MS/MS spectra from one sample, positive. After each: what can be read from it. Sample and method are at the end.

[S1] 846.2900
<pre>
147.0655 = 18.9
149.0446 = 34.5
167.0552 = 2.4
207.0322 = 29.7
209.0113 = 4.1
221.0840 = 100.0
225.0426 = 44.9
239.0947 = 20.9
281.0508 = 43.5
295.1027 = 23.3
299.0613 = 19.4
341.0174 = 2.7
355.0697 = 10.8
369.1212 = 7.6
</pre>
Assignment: Low-mass fragments fit 149.0446 C5H9O5+, 147.0655 C6H11O4+. Retention 1466 s.

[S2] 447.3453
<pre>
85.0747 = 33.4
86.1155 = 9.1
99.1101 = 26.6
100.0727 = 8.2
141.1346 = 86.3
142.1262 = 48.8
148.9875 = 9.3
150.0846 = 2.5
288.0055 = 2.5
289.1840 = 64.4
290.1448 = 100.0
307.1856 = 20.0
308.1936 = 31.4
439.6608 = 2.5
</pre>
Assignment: Ion formula probably C28H47O4+. Some main peaks are unassigned, so the spectrum may be mixed. Retention 1438 s.

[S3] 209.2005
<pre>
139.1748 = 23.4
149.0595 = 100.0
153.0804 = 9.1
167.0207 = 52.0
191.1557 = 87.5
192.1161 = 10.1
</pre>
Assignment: Composition C13H25N2+; not identified further. A better scan would help confirm this. Some main peaks are unassigned, so the spectrum may be mixed. Retention 1479 s.

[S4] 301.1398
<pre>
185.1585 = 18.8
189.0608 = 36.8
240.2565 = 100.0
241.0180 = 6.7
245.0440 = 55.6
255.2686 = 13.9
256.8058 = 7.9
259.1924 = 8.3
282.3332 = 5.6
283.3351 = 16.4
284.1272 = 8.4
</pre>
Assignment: Composition C16H22NaO4+; not identified further. This ion alone may not settle the call. Retention 1463 s.

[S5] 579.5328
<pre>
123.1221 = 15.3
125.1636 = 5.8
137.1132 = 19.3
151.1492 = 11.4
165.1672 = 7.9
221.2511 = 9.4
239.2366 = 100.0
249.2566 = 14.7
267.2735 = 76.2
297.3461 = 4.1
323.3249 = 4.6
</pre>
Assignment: Ion formula probably C37H71O4+. Retention 1447 s.

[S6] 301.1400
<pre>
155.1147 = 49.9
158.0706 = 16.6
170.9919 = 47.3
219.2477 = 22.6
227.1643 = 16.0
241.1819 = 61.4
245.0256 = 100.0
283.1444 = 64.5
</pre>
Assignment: Ion formula probably C16H22NaO4+. A better scan would help confirm this. Retention 1432 s.

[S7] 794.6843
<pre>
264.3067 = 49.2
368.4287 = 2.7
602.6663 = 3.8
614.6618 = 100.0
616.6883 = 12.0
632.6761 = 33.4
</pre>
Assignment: Ion formula probably C48H92NO7+. Retention 1462 s.

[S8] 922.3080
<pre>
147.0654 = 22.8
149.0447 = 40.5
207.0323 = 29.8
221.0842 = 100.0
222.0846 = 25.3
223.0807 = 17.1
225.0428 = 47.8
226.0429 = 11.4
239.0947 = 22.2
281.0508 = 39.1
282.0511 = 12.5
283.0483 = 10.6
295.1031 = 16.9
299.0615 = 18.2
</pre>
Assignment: Low-mass fragments fit 149.0447 C5H9O5+, 147.0654 C6H11O4+. Retention 1498 s.

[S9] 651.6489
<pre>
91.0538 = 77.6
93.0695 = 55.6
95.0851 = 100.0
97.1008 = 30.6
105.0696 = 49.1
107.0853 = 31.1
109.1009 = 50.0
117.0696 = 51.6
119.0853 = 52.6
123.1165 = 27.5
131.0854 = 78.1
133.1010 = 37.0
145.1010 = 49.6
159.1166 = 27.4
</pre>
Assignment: Tentative formulas, best first: C40H83N4O2+, score 0.44. Low-mass fragments fit 159.1166 C12H15+, 145.1010 C11H13+, 133.1010 C10H13+, 131.0854 C10H11+, 123.1165 C9H15+, 119.0853 C9H11+, 117.0696 C9H9+, 109.1009 C8H13+, 107.0853 C8H11+, 105.0696 C8H9+, 97.1008 C7H13+, 95.0851 C7H11+, 93.0695 C7H9+, 91.0538 C7H7+. Retention 1435 s.

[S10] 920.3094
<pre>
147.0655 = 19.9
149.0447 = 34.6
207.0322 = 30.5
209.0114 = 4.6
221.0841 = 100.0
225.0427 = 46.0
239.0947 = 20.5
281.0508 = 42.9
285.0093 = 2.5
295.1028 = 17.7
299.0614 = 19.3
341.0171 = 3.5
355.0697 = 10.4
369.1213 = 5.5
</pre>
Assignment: Low-mass fragments fit 149.0447 C5H9O5+, 147.0655 C6H11O4+. Retention 1497 s.

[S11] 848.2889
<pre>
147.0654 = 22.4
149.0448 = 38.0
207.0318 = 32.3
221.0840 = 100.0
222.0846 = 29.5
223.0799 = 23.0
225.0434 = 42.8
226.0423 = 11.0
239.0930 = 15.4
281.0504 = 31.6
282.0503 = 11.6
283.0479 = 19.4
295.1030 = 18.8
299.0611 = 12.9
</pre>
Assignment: Low-mass fragments fit 149.0448 C5H9O5+, 147.0654 C6H11O4+. Retention 1476 s.

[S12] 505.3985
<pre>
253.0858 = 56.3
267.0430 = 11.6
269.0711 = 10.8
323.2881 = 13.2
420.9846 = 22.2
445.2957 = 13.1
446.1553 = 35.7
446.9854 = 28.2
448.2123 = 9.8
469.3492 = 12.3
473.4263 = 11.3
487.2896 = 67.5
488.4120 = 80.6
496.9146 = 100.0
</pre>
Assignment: Ion formula probably C30H53N2O4+. A better scan would help confirm this. Some main peaks are unassigned, so the spectrum may be mixed. Retention 1487 s.

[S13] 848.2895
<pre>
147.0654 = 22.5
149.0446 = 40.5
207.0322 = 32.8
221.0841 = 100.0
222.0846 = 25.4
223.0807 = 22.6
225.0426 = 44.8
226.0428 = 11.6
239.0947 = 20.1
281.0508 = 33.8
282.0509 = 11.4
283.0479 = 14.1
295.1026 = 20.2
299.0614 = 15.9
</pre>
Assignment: Low-mass fragments fit 149.0446 C5H9O5+, 147.0654 C6H11O4+. Retention 1466 s.

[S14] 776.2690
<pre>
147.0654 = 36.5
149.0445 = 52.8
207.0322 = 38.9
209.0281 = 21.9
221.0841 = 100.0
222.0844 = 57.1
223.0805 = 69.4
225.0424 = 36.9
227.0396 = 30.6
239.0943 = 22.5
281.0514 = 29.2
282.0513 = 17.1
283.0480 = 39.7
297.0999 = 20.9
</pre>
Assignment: Low-mass fragments fit 149.0445 C5H9O5+, 147.0654 C6H11O4+. Retention 1432 s.

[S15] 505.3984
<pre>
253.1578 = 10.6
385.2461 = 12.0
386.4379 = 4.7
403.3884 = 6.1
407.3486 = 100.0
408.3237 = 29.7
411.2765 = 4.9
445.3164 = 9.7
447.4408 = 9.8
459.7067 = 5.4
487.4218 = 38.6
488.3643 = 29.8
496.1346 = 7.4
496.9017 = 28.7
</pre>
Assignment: Ion formula probably C30H53N2O4+. A better scan would help confirm this. Retention 1453 s.

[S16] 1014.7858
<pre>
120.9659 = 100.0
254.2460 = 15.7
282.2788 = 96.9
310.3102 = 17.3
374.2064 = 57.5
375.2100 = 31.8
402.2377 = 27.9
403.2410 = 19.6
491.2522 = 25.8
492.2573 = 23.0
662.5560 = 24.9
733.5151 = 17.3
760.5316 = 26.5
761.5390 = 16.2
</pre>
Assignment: No annotation. Retention 1425 s.

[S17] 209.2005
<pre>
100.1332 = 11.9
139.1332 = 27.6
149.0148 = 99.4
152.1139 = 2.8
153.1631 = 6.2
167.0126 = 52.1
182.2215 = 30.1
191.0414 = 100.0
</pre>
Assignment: Composition C13H25N2+; not identified further. A better scan would help confirm this. Some main peaks are unassigned, so the spectrum may be mixed. Retention 1426 s.

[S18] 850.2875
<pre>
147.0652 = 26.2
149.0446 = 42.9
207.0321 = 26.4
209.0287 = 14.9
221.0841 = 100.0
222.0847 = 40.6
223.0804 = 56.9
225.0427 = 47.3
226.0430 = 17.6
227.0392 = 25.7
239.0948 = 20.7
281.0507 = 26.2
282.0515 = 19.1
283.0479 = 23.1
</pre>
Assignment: Low-mass fragments fit 149.0446 C5H9O5+, 147.0652 C6H11O4+. Retention 1468 s.

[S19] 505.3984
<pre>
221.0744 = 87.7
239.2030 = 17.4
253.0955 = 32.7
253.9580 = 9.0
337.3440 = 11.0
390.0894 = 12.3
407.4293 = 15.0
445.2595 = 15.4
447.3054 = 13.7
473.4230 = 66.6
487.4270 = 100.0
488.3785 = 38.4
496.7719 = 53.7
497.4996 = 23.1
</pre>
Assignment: Ion formula probably C30H53N2O4+. A better scan would help confirm this. Some main peaks are unassigned, so the spectrum may be mixed. Retention 1437 s.

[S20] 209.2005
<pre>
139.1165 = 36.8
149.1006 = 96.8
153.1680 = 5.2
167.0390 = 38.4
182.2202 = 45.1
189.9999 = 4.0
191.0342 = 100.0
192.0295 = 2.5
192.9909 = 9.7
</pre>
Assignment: Composition C13H25N2+; not identified further. A better scan would help confirm this. Some main peaks are unassigned, so the spectrum may be mixed. Retention 1470 s.

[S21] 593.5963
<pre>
309.3265 = 27.2 "C20H41N2+"
310.3102 = 100.0 "C20H40NO+"
327.3367 = 46.3 "C20H43N2O+"
593.5986 = 2.1 "C38H77N2O2+ precursor"
</pre>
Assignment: Likely CCCCCCCCCCCCCCCCCC(=O)NCCNC(=O)CCCCCCCCCCCCCCCCC or a close isomer (C38H76N2O2, [M+H]+). (p = 0.75). Retention 1434 s.
Chance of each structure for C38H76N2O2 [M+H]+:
0.75 CCCCCCCCCCCCCCCCCC(=O)NCCNC(=O)CCCCCCCCCCCCCCCCC
0.25 not listed

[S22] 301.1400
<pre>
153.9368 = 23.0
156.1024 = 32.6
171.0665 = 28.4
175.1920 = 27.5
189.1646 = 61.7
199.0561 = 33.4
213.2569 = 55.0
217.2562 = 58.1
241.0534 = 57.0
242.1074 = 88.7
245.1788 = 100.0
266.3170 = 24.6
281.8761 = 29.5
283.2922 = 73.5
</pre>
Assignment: Ion formula probably C16H22NaO4+. This ion alone may not settle the call. Retention 1481 s.

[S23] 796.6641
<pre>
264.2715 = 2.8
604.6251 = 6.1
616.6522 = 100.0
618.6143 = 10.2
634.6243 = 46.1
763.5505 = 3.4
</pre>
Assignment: Composition C47H90NO8+; not identified further. Likely class: Sphingolipids. A better scan would help confirm this. (p = 0.98). Retention 1423 s.

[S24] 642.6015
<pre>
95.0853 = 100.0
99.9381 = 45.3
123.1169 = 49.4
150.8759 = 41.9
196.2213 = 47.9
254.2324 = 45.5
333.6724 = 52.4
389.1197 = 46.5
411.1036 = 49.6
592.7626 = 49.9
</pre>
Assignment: Ion C39H80NO5+, likely [M+NH4]+ of C39H76O5; structure open. Retention 1499 s.

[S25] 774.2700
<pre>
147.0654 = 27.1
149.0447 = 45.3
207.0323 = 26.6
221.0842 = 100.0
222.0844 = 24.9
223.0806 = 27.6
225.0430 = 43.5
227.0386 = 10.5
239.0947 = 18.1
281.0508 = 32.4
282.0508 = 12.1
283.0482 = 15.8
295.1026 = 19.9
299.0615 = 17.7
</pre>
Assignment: Low-mass fragments fit 149.0447 C5H9O5+, 147.0654 C6H11O4+. Retention 1432 s.

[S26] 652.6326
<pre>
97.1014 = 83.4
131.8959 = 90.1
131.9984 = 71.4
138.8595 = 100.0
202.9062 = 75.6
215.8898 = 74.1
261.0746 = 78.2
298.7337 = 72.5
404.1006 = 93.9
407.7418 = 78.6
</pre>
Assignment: Likely inorganic or metal-containing ion. (p = 0.65). Retention 1461 s.

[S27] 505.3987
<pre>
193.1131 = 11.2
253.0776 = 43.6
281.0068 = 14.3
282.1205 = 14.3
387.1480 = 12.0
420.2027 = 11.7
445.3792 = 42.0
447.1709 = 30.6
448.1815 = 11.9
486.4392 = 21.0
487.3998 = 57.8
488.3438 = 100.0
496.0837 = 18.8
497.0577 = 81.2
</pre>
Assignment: Ion formula probably C30H53N2O4+. A better scan would help confirm this. Some main peaks are unassigned, so the spectrum may be mixed. Retention 1502 s.

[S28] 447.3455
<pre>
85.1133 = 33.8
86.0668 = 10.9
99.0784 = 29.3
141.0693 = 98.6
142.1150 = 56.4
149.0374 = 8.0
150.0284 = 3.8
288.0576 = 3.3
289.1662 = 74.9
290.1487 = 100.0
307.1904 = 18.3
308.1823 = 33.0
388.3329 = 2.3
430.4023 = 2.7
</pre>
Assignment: Ion formula probably C28H47O4+. Some main peaks are unassigned, so the spectrum may be mixed. Retention 1452 s.

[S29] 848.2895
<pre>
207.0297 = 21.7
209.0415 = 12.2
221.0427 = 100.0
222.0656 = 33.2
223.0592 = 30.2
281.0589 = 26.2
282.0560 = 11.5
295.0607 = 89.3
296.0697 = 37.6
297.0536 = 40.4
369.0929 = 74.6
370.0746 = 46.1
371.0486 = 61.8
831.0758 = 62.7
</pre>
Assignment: Likely siloxane background ion. A better scan would help confirm this. (p = 0.93). Retention 1467 s.

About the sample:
Instrument: LTQ Velos ETD
Method: lipidomics LC-MS/MS positive mode
Run type: pooled QC
Dataset: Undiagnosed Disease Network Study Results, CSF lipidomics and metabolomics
